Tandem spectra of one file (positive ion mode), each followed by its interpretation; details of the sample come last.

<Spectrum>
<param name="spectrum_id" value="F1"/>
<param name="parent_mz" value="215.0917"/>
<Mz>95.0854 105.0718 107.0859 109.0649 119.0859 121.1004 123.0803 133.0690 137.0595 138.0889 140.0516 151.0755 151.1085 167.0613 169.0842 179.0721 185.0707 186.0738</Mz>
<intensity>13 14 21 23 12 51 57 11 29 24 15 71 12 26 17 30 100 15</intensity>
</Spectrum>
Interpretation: Ion C10H15O5+, likely [M+H]+ of C10H14O5; structure open. tR 2.5 min.

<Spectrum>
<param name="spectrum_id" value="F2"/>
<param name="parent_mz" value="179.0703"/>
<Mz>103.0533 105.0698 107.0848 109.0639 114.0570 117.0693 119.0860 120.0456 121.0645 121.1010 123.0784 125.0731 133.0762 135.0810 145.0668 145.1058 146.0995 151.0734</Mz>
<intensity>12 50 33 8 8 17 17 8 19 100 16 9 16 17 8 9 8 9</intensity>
<ann>"C8H7+" "C8H9+" "C8H11+" "C7H9O+" "" "C9H9+" "" "" "C8H9O+" "" "" "" "" "C9H11O+" "" "" "" ""</ann>
</Spectrum>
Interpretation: Best ion formula, uncertain: C10H11O3+. tR 2.5 min.

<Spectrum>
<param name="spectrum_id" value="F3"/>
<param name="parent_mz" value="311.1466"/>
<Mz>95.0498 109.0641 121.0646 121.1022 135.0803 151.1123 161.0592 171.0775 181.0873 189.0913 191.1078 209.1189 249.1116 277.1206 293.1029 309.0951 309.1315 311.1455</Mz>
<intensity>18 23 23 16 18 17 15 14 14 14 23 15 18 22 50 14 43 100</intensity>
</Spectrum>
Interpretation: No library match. No formula scored well. Fragments with one fitting formula: 151.1123 C10H15O+, 135.0803 C9H11O+, 95.0498 C6H7O+. tR 2.5 min.

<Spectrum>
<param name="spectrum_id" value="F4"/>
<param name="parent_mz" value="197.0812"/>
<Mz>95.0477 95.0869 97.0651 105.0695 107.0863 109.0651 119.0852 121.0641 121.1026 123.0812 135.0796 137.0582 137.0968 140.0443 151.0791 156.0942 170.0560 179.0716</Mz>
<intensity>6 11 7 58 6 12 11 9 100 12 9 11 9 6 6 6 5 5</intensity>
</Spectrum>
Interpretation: Composition C10H13O4+; not identified further. A better scan would help confirm this. tR 2.5 min.

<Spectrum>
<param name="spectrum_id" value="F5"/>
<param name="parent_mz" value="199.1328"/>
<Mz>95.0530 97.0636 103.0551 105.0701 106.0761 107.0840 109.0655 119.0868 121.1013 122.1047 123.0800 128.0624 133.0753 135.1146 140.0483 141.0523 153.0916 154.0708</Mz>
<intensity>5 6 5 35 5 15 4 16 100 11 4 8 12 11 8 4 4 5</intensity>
<ann>"" "" "C8H7+" "C8H9+" "" "" "C7H9O+" "" "" "" "" "" "" "" "" "" "C9H13O2+" ""</ann>
</Spectrum>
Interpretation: Composition C11H19O3+; not identified further. A better scan would help confirm this. tR 2.5 min.

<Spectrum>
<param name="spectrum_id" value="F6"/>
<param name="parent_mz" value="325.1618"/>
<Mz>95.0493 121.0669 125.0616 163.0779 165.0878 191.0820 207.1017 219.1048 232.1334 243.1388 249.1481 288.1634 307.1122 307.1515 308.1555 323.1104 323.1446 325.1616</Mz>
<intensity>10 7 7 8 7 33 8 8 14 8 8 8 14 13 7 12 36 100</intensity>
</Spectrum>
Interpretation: Best ion formula, uncertain: C15H26NaO6+. tR 2.6 min.

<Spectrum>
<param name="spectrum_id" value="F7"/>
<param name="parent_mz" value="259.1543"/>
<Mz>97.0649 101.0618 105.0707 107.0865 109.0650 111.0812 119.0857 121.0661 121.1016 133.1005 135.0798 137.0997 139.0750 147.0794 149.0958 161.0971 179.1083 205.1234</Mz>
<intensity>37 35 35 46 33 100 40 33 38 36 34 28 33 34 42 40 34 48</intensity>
<ann>"C6H9O+" "" "C8H9+" "" "C7H9O+" "C7H11O+" "C9H11+" "" "" "" "C9H11O+" "" "C8H11O2+" "C10H11O+" "C10H13O+" "" "" ""</ann>
</Spectrum>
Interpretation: Best ion formula, uncertain: C13H23O5+. A better scan would help confirm this. tR 2.6 min.

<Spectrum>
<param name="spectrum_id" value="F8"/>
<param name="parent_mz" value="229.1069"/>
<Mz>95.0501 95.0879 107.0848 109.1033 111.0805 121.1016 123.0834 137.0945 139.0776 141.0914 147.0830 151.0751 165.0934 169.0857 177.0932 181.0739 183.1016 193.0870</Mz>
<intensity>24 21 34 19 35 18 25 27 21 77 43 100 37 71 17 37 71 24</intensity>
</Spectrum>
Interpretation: Best ion formula, uncertain: C11H17O5+. The call may need more than this one scan. tR 2.7 min.

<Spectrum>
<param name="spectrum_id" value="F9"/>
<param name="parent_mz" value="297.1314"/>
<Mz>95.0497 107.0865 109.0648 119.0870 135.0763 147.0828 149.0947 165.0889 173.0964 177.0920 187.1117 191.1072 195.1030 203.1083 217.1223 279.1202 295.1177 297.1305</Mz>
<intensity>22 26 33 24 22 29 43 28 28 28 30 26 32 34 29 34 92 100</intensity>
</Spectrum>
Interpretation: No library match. No formula scored well. Losses from the precursor: H2O to 279.1202, C5H8O4 to 165.0889. Fragments with one fitting formula: 109.0648 C7H9O+, 95.0497 C6H7O+. tR 2.7 min.

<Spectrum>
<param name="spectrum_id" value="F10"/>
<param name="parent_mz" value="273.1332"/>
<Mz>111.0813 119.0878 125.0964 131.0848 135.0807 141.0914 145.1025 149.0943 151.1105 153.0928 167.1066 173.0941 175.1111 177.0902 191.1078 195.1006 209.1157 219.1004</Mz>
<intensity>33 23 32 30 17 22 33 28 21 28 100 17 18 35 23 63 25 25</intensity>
<ann>"C7H11O+" "" "C8H13O+" "C10H11+" "C9H11O+" "C8H13O2+" "" "" "" "" "C10H15O2+" "" "C12H15O+" "C11H13O2+" "" "C11H15O3+" "" "C13H15O3+"</ann>
</Spectrum>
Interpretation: Ion C13H21O6+, likely [M+H]+ of C13H20O6; structure open. tR 2.8 min.

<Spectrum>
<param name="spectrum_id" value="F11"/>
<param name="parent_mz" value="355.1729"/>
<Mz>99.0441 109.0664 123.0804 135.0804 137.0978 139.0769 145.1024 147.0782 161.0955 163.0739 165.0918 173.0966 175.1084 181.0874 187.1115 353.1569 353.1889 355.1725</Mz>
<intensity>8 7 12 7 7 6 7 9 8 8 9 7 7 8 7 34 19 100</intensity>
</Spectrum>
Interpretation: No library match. No formula scored well. Fragments with one fitting formula: 135.0804 C9H11O+, 123.0804 C8H11O+, 99.0441 C5H7O2+. tR 2.8 min.

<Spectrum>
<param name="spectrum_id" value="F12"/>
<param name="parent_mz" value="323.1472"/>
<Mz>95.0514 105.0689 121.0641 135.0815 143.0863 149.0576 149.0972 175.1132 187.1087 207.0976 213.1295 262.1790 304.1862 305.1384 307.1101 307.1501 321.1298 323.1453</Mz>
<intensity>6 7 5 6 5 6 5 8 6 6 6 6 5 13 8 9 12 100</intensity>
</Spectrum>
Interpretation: Best ion formula, uncertain: C15H24NaO6+. A better scan would help confirm this. tR 2.8 min.

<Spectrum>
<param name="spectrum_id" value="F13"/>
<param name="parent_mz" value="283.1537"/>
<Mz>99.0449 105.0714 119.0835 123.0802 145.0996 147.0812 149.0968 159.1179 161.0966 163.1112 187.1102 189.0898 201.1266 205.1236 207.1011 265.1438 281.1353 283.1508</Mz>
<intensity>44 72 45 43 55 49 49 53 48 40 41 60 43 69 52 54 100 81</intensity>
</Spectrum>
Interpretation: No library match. No formula scored well. Losses from the precursor: H2O to 265.1438. tR 2.8 min.

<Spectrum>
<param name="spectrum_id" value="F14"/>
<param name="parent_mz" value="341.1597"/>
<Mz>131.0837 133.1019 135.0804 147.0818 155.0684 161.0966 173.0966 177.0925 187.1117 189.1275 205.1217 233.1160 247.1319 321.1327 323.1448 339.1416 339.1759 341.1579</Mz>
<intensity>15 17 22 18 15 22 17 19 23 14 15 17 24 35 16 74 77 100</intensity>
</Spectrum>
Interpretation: Best ion formula, uncertain: C17H25O7+. tR 2.8 min.

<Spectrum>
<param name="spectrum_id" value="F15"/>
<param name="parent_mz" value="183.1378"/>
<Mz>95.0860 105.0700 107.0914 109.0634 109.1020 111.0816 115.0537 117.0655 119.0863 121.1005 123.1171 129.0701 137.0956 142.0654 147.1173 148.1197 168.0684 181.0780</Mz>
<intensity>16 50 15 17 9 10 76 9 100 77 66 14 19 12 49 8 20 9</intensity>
<ann>"C7H11+" "C8H9+" "" "" "C8H13+" "" "" "" "C9H11+" "" "C9H15+" "" "C9H13O+" "" "" "" "" ""</ann>
</Spectrum>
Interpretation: Ion C11H19O2+, likely [M+H]+ of C11H18O2; structure open. A better scan would help confirm this. tR 2.8 min.
Candidates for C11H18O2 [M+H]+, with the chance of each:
29% 6-(3-hexenyl)tetrahydro-2H-pyran-2-one, CCC=CCCC1CCCC(=O)O1
11% (4,5,5-trimethylcyclopent-2-en-1-yl)methyl acetate, CC(=O)OCC1C=CC(C)C1(C)C
9% 3-hydroxy-2,2-dimethyl-5-prop-1-en-2-ylcyclohexan-1-one, C=C(C)C1CC(=O)C(C)(C)C(O)C1
51% none of these

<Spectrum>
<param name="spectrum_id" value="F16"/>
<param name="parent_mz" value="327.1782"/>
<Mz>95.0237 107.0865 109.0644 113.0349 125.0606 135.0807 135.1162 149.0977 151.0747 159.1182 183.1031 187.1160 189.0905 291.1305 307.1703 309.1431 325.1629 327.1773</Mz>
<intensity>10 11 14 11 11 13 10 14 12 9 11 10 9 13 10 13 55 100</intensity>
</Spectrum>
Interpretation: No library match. No formula scored well. Fragments with one fitting formula: 135.0807 C9H11O+, 95.0237 C4H3N2O+. tR 2.8 min.

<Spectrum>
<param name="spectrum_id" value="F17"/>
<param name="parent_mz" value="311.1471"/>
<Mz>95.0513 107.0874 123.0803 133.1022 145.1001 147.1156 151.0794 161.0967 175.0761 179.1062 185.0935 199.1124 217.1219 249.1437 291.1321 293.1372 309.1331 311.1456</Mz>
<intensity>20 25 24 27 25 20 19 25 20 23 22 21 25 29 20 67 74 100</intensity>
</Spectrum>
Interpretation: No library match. No formula scored well. Losses from the precursor: H2O to 293.1372, C5H8O4 to 179.1062. Fragments with one fitting formula: 123.0803 C8H11O+. tR 2.9 min.

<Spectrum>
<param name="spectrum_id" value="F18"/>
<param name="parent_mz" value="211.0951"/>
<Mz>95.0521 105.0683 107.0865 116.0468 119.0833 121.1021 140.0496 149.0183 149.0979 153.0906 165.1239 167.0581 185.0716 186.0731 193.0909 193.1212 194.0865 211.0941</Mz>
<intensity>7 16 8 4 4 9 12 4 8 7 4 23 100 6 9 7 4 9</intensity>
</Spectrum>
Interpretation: Best ion formula, uncertain: C11H15O4+. A better scan would help confirm this. Much of the strong signal is not assigned to this ion. tR 2.9 min.

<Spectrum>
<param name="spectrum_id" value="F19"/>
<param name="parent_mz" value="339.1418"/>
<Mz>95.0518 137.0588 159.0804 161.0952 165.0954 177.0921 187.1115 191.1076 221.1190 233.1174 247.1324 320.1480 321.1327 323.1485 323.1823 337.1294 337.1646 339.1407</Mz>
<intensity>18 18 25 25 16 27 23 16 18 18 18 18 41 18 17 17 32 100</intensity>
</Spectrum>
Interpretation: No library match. No formula scored well. Losses from the precursor: H2O to 321.1327. tR 2.9 min.

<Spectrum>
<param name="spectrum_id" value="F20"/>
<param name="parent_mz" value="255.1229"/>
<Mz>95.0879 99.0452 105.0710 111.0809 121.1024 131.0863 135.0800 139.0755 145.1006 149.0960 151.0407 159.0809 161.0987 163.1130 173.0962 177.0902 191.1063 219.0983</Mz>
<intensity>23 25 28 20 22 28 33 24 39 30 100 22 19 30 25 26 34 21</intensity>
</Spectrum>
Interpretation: Composition C13H19O5+; not identified further. A better scan would help confirm this. tR 2.9 min.

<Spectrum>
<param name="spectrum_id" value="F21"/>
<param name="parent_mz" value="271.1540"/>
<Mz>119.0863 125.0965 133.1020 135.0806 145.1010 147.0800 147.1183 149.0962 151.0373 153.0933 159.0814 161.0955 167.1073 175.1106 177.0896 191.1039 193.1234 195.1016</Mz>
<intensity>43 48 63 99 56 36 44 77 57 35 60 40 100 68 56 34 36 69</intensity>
<ann>"C9H11+" "C8H13O+" "" "C9H11O+" "" "C10H11O+" "" "C10H13O+" "" "" "" "C11H13O+" "C10H15O2+" "C12H15O+" "" "" "" "C11H15O3+"</ann>
</Spectrum>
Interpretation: Ion C14H23O5+, likely [M+H]+ of C14H22O5; structure open. tR 2.9 min.

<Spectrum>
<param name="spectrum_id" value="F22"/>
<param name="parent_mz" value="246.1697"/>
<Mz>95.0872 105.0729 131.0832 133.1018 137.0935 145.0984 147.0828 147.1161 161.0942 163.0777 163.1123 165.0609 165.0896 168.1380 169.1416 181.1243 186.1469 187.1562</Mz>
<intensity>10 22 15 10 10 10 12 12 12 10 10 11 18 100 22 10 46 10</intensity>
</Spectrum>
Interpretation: Composition C12H24NO4+; not identified further. Much of the strong signal is not assigned to this ion. tR 2.9 min.

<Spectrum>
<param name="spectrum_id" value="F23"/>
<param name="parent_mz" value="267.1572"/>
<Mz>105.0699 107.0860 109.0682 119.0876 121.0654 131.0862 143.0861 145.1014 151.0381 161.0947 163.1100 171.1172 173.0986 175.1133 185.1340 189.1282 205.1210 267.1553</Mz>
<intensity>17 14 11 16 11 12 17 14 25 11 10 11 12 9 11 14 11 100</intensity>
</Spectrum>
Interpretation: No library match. No formula scored well. Fragments with one fitting formula: 105.0699 C8H9+. tR 2.9 min.

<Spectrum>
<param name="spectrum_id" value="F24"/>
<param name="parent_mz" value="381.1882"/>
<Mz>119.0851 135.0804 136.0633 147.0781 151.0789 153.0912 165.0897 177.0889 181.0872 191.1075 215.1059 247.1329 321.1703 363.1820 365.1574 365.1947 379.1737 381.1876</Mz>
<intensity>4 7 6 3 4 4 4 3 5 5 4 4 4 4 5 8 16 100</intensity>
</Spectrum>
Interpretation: Best ion formula, uncertain: C18H30NaO7+. tR 3.0 min.

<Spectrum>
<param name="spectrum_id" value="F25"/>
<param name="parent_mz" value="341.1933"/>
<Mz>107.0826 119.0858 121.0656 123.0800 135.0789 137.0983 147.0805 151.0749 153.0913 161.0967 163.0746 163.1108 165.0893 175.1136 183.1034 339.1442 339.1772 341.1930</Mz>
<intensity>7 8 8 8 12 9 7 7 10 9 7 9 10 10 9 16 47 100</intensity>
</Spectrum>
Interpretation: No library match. No formula scored well. Fragments with one fitting formula: 119.0858 C9H11+. tR 3.0 min.

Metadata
Sample origin: Atta texana
Acquired on: maXis
Method: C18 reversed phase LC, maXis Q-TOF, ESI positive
Material: fungus garden
Setting: fungus garden layer D
Extract: dichloromethane-methanol (2:1)
Data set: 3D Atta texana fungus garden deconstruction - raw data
